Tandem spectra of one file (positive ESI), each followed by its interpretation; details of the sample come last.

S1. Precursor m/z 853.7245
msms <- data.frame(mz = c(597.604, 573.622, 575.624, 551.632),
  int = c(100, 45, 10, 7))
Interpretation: Best ion formula, uncertain: C53H98NaO6+. This scan alone may not settle the call. tR 70.7 min.

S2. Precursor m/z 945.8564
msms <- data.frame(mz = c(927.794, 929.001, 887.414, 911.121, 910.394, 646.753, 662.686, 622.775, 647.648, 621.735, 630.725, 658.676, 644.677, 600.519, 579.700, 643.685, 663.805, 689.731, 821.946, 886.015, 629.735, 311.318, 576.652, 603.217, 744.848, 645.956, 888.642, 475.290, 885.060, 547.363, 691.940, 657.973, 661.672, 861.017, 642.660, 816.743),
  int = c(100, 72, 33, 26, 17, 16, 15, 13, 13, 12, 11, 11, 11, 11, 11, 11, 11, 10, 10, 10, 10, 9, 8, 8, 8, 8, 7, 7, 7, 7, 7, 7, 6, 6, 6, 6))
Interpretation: Best ion formula, uncertain: C59H113N2O6+. Another ion of the same compound would help confirm this. tR 72.0 min.

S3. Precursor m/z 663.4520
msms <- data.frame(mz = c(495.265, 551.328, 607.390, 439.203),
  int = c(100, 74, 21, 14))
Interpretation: [M+H]+ of C42H63O4P, probably Tris(2,4-di-tert-butylphenyl)phosphate, CC(C)(C)c1ccc(OP(=O)(Oc2ccc(C(C)(C)C)cc2C(C)(C)C)Oc2ccc(C(C)(C)C)cc2C(C)(C)C)c(C(C)(C)C)c1. tR 73.0 min.
Possible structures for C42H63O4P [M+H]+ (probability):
- Tris(2,4-di-tert-butylphenyl)phosphate, CC(C)(C)c1ccc(OP(=O)(Oc2ccc(C(C)(C)C)cc2C(C)(C)C)Oc2ccc(C(C)(C)C)cc2C(C)(C)C)c(C(C)(C)C)c1: 0.80
- tris(3,5-ditert-butylphenyl) phosphate, CC(C)(C)c1cc(OP(=O)(Oc2cc(C(C)(C)C)cc(C(C)(C)C)c2)Oc2cc(C(C)(C)C)cc(C(C)(C)C)c2)cc(C(C)(C)C)c1: 0.04
- not listed: 0.16
Assigned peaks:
- m/z 439.203 C26H32O4P+
- m/z 495.265 C30H40O4P+
- m/z 551.328 C34H48O4P+
- m/z 607.390 C38H56O4P+ (loss of C4H8)

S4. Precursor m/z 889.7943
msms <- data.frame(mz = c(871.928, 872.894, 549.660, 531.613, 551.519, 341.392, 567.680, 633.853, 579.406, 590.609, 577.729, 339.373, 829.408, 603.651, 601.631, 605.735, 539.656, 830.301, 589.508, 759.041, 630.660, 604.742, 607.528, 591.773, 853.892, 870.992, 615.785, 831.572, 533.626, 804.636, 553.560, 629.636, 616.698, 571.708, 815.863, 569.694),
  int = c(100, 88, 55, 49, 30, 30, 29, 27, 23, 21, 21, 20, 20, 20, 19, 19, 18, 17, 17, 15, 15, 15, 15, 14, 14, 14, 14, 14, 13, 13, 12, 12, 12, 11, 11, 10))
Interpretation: Best ion formula, uncertain: C55H105N2O6+. Another ion of the same compound would help confirm this. tR 70.6 min.

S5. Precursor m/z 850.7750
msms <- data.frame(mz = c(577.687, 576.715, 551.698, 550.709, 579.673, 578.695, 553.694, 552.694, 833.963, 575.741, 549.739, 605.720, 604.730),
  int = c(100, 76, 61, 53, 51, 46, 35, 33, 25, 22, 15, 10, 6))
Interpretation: Best ion formula, uncertain: C53H102NO6+. What was isolated is the M+2 isotope of that ion. tR 70.5 min.

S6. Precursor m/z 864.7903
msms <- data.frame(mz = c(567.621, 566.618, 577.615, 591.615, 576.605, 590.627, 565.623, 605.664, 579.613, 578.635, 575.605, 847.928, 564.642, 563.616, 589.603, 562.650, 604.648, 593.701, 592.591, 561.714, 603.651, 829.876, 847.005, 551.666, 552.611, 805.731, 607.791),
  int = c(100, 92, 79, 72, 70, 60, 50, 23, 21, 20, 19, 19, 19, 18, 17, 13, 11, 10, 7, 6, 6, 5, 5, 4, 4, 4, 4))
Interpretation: Best ion formula, uncertain: C54H104NO6+. What was isolated is the M+2 isotope of that ion. tR 71.1 min.

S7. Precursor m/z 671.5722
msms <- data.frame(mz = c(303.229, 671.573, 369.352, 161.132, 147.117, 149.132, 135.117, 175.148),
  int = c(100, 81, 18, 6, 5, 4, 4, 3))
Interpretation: Tentatively the lipid CE 18:2 (C45H76O2, [M+Na]+). tR 72.6 min.
Assigned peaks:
- m/z 147.117 C11H15+
- m/z 161.132 C12H17+
- m/z 303.229 C18H32NaO2+
- m/z 369.352 C27H45+
- m/z 671.573 C45H76NaO2+ precursor

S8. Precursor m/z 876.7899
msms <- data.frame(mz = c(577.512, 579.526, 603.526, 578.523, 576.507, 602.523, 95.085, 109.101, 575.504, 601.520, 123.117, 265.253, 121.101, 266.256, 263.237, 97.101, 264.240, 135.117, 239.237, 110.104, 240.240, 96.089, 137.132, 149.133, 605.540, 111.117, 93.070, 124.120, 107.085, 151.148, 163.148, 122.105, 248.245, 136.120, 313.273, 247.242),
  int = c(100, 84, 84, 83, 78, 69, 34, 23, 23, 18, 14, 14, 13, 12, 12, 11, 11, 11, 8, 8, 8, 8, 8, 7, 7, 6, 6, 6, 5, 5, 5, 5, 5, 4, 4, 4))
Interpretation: Best ion formula, uncertain: C55H104NO6+. What was isolated is the M+2 isotope of that ion. tR 70.6 min.

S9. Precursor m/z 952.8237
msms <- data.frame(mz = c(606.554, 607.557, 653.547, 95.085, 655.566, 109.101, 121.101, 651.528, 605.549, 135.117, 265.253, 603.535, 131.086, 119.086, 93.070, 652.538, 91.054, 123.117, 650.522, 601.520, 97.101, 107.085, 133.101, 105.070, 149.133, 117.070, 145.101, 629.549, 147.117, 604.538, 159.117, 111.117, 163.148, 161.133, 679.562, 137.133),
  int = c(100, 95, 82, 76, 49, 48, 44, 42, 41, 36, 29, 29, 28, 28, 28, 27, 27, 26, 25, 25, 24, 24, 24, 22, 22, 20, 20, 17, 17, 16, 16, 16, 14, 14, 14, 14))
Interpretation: Low-mass fragments fit 163.148 C12H19+, 161.133 C12H17+, 159.117 C12H15+, 149.133 C11H17+, 147.117 C11H15+, 145.101 C11H13+, 137.133 C10H17+, 135.117 C10H15+, 133.101 C10H13+, 131.086 C10H11+, 123.117 C9H15+, 121.101 C9H13+, 119.086 C9H11+, 117.070 C9H9+, 111.117 C8H15+, 109.101 C8H13+, 107.085 C8H11+, 105.070 C8H9+, 97.101 C7H13+, 95.085 C7H11+, 93.070 C7H9+, 91.054 C7H7+. tR 71.0 min.

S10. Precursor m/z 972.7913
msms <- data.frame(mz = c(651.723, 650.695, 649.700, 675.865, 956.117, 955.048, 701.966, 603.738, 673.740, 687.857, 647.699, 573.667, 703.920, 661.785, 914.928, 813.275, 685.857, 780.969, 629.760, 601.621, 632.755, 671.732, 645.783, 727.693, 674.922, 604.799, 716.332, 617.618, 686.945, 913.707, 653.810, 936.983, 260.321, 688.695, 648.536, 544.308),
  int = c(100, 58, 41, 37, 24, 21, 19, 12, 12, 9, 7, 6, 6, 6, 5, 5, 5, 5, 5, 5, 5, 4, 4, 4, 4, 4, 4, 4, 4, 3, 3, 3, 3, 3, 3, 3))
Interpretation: Best ion formula, uncertain: C63H104NO6+. What was isolated is the M+2 isotope of that ion. tR 73.2 min.

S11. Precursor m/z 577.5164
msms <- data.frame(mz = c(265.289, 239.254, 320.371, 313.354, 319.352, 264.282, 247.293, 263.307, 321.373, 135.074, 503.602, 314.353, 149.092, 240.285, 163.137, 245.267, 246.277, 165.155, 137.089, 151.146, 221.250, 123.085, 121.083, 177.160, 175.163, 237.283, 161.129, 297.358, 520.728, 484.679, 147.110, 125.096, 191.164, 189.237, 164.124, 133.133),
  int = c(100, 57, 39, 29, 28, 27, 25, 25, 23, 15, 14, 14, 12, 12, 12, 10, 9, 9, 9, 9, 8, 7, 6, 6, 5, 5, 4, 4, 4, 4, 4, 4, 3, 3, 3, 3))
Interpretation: Ion formula C37H69O4+; adduct and structure open. This scan alone may not settle the call. tR 70.6 min.

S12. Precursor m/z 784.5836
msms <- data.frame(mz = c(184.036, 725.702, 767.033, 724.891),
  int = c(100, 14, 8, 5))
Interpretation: Best ion formula, uncertain: C44H83NO8P+. tR 72.5 min.
Assigned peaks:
- m/z 184.036 C8H8O5+•

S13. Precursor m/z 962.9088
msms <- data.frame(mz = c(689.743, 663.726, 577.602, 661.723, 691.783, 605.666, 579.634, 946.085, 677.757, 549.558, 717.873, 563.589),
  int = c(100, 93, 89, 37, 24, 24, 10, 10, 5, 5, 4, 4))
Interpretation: Best ion formula, uncertain: C61H120NO6+. tR 73.8 min.
Assigned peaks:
- m/z 549.558 C37H73O2+
- m/z 661.723 C46H93O+

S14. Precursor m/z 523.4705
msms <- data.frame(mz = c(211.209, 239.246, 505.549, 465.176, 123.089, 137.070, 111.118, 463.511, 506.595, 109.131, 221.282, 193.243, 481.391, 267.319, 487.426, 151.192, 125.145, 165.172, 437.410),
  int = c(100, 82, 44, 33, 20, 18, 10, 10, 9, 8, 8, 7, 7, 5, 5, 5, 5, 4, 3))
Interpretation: Ion formula C33H63O4+; adduct and structure open. This scan alone may not settle the call. Much of the strong signal is not assigned to this ion. tR 70.6 min.

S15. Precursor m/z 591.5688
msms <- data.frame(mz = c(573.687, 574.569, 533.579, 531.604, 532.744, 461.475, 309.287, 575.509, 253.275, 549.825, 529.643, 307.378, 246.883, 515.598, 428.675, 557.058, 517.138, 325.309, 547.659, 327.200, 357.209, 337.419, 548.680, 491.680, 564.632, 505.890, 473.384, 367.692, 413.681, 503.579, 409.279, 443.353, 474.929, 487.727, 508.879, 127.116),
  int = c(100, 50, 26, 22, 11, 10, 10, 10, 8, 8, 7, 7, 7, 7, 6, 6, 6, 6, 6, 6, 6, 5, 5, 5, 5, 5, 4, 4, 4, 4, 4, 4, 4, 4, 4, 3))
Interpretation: Likely inorganic or metal-containing ion. tR 73.2 min.

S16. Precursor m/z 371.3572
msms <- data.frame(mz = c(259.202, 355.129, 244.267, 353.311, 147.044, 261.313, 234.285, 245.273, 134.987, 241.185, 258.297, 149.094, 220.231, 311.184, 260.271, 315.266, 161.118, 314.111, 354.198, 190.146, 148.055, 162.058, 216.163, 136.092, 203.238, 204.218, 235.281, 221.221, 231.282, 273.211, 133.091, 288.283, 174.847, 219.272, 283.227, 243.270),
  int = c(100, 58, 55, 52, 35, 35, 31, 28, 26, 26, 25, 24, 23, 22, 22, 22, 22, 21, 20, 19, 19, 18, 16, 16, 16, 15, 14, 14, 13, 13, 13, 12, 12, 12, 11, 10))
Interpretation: Best ion formula, uncertain: C27H45+. What was isolated is the M+2 isotope of that ion. tR 72.8 min.

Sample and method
Species: Papio anubis
MS platform: LTQ Orbitrap Velos (Thermo Scientific)
Sample metadata: material: fetal cardiac tissue
Project: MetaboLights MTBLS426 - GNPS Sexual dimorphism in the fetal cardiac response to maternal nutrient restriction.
